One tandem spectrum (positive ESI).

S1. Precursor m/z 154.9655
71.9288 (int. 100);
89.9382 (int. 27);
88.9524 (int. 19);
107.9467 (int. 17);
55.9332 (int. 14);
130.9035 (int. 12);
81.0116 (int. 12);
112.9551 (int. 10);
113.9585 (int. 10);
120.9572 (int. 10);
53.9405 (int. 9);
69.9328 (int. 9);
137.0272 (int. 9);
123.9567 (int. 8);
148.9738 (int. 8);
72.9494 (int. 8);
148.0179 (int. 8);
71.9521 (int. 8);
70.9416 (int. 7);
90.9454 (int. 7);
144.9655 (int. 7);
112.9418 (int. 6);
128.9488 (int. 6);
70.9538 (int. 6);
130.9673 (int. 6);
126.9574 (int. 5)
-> Likely inorganic or metal-containing ion. Estimated probability 0.65. It comes off at 27.6 min.

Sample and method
Organism or sample type: Nepenthes x ventrata
Acquired on: Bruker Daltonics maXis series
Method: concentrated injection, positive mode
Material: pitcher tissue
Time: 72 h
Treatment: untreated (no prey)
Extract: polar (methanol buffer)
Study: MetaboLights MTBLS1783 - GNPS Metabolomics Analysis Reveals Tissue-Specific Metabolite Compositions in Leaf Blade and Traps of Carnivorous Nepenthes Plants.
Tags: GNPS Metabolomics MetaboLights
Repository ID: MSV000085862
